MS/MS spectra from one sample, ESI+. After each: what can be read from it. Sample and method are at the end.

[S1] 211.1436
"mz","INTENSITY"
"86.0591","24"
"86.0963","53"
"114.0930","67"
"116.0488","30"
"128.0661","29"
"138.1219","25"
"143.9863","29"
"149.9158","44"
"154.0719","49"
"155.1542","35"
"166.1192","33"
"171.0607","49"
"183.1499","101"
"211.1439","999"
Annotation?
[M+H]+ of C11H18N2O2; a weak lead is Cyclo(proline-leucine), CC(C)CC1NC(=O)C2CCCN2C1=O or something close to it. Retention time: 10.8 min.

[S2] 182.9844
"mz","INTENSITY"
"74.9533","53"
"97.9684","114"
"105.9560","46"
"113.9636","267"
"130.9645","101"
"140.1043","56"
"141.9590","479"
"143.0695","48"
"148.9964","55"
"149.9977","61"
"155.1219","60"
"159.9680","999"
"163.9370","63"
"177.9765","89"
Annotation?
Likely inorganic or metal-containing ion. Estimated probability 0.80. Retention time: 10.6 min.

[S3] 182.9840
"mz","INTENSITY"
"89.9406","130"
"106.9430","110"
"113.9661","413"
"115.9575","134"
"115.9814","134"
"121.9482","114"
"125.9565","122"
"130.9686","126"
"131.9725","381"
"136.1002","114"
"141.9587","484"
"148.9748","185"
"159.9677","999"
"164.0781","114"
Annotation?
Likely inorganic or metal-containing ion. A better scan would help confirm this. Estimated probability 0.68. Retention time: 10.8 min.

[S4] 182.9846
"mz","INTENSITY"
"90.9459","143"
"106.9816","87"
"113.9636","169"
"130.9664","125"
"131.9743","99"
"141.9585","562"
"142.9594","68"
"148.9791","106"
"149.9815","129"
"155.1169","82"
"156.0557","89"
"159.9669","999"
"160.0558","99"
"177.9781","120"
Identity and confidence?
Likely inorganic or metal-containing ion. A better scan would help confirm this. Estimated probability 0.78. Retention time: 10.8 min.

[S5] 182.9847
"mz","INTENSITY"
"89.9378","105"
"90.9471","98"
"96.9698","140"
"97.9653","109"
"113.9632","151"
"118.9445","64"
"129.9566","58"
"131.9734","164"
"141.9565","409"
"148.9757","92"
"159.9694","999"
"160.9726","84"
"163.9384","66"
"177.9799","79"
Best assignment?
Likely inorganic or metal-containing ion. Estimated probability 0.80. Retention time: 10.5 min.

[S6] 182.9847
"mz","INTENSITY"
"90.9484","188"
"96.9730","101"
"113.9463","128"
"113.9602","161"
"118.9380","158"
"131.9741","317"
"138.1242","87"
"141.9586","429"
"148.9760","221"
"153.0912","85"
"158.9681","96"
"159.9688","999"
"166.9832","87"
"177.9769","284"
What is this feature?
Likely inorganic or metal-containing ion. A better scan would help confirm this. Estimated probability 0.78. Retention time: 10.6 min.

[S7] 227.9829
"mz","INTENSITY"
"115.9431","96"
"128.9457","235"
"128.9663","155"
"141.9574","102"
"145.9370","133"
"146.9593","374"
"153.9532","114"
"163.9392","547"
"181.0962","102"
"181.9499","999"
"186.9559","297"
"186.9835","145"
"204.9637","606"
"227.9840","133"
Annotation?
Likely inorganic or metal-containing ion. A better scan would help confirm this. Estimated probability 0.78. Retention time: 10.3 min.

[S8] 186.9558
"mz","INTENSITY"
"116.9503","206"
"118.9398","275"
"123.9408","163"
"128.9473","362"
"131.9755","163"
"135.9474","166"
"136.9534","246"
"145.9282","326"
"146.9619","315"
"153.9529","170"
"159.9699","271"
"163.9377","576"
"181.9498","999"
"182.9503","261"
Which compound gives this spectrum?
Likely inorganic or metal-containing ion. Estimated probability 0.80. Retention time: 10.3 min.

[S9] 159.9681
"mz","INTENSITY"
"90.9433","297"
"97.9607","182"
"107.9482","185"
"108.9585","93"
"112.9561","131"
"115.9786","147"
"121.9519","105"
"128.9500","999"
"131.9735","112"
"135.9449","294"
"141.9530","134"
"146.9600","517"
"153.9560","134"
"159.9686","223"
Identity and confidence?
Likely inorganic or metal-containing ion. A better scan would help confirm this. Estimated probability 0.78. Retention time: 10.3 min.

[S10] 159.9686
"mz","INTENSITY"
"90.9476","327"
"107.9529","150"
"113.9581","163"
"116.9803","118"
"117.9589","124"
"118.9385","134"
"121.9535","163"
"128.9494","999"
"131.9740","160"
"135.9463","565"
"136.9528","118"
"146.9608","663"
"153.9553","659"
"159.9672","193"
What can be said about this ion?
Likely inorganic or metal-containing ion. Estimated probability 0.80. Retention time: 10.4 min.

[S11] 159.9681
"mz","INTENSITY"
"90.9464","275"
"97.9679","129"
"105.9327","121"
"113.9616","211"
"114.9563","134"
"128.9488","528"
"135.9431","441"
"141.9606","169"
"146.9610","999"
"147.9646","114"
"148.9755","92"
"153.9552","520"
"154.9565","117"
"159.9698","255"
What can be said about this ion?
Likely inorganic or metal-containing ion. Estimated probability 0.80. Retention time: 10.4 min.

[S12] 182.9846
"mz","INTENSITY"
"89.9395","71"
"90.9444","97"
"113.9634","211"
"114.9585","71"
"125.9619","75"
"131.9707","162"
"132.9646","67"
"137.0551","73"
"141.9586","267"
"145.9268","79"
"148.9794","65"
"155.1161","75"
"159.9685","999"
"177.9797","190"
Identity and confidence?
Likely inorganic or metal-containing ion. A better scan would help confirm this. Estimated probability 0.78. Retention time: 10.6 min.

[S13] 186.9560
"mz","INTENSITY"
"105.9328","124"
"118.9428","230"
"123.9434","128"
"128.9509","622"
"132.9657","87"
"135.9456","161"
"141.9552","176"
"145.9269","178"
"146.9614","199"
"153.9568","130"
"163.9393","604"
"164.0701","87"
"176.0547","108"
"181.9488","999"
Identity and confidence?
Likely inorganic or metal-containing ion. A better scan would help confirm this. Estimated probability 0.78. Retention time: 10.3 min.

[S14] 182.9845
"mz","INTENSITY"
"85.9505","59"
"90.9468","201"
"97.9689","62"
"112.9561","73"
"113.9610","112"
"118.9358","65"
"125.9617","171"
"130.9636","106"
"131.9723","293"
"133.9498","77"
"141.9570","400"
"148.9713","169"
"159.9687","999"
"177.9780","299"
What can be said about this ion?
Likely inorganic or metal-containing ion. Estimated probability 0.80. Retention time: 10.5 min.

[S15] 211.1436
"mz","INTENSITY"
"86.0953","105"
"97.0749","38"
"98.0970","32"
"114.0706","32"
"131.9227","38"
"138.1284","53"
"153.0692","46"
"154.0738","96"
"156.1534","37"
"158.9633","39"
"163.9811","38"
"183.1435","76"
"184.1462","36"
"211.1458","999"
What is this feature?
Not annotated. Retention time: 10.8 min.

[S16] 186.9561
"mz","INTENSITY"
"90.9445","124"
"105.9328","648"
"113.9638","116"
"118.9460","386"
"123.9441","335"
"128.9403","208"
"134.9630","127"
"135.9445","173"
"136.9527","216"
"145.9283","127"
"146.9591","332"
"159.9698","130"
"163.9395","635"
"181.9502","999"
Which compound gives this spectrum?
Likely inorganic or metal-containing ion. A better scan would help confirm this. Estimated probability 0.78. Retention time: 10.3 min.

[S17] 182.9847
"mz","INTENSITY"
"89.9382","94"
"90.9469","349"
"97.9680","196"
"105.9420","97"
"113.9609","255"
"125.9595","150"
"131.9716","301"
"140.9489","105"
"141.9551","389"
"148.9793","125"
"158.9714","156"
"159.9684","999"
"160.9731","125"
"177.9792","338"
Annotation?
Likely inorganic or metal-containing ion. Estimated probability 0.80. Retention time: 10.6 min.

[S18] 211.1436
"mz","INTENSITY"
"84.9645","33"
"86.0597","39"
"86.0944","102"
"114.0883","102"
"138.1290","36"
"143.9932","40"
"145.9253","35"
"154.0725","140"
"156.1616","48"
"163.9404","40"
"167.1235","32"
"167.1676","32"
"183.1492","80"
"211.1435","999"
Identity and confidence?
[M+H]+ of C11H18N2O2; a weak lead is Cyclo(proline-leucine), CC(C)CC1NC(=O)C2CCCN2C1=O or something close to it. Retention time: 10.8 min.

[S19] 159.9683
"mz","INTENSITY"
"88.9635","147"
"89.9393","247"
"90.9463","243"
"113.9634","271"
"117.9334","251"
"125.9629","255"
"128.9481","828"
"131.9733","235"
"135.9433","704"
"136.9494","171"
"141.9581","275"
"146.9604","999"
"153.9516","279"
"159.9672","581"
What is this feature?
Likely inorganic or metal-containing ion. Estimated probability 0.80. Retention time: 10.4 min.

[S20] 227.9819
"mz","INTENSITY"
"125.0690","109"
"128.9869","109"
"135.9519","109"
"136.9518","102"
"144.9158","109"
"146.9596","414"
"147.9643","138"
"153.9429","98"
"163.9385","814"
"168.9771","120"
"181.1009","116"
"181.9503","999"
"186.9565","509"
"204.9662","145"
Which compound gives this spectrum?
Likely inorganic or metal-containing ion. A better scan would help confirm this. Estimated probability 0.78. Retention time: 10.4 min.

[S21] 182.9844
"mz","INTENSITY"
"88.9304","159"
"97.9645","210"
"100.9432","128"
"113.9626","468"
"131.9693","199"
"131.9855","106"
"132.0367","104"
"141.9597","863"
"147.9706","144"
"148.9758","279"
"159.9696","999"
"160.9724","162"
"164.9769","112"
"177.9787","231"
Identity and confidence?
Likely inorganic or metal-containing ion. Estimated probability 0.80. Retention time: 10.5 min.

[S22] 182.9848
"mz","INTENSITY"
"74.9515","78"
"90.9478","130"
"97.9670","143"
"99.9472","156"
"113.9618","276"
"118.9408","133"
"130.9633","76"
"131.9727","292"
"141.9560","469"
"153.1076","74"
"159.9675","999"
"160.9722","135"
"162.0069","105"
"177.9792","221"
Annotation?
Likely inorganic or metal-containing ion. Estimated probability 0.80. Retention time: 10.6 min.

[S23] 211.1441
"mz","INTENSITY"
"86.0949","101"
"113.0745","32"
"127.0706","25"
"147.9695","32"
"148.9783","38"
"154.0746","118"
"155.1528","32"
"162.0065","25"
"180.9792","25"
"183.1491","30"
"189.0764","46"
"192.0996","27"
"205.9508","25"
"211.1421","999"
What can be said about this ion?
C11H19N2O2+; most likely C11H18N2O2 as [M+H]+. No structure assigned. Retention time: 10.7 min.

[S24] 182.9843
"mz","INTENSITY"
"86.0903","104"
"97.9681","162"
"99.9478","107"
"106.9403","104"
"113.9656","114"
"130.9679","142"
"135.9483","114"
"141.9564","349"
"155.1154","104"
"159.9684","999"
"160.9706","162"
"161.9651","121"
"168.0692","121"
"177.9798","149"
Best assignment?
Likely inorganic or metal-containing ion. A better scan would help confirm this. Estimated probability 0.78. Retention time: 10.8 min.

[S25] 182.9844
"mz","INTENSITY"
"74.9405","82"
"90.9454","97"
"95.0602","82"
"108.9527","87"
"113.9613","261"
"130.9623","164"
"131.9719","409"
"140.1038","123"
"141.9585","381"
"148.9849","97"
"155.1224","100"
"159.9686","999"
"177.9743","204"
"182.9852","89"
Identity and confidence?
Likely inorganic or metal-containing ion. Estimated probability 0.80. Retention time: 10.7 min.

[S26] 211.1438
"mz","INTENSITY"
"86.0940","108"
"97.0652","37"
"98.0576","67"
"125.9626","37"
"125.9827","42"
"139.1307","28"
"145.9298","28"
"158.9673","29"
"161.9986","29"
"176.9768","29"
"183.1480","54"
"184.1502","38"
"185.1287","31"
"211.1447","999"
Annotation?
Tentative composition C11H19N2O2+. Retention time: 10.6 min.

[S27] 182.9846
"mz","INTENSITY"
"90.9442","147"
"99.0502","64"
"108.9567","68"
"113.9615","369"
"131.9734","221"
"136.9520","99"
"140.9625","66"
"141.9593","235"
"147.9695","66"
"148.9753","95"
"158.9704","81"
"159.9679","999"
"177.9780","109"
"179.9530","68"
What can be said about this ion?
Likely inorganic or metal-containing ion. A better scan would help confirm this. Estimated probability 0.78. Retention time: 10.7 min.

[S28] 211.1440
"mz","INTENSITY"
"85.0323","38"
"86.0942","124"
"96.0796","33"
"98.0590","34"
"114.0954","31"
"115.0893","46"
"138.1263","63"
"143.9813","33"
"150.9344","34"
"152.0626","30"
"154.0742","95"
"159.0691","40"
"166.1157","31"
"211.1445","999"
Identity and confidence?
Composition C11H19N2O2+; not identified further. Retention time: 10.8 min.

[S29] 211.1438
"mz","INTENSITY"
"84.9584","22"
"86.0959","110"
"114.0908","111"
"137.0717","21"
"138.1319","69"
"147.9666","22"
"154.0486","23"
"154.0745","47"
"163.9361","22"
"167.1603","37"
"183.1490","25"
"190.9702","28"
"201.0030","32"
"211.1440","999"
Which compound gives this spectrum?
[M+H]+ of C11H18N2O2; a weak lead is Cyclo(proline-leucine), CC(C)CC1NC(=O)C2CCCN2C1=O or something close to it. Retention time: 10.8 min.

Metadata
Organism listed for the study: Homo sapiens
Mass spectrometer: maXis
Material: culture supernatant
Setting: anaerobic
Strain: Catabacter hongkongensis AB8 9
Method: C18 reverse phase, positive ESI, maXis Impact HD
Extract: SPE, 100% methanol elution
Medium: reinforced clostridial medium
Dataset: HMP cultures full set
Accession: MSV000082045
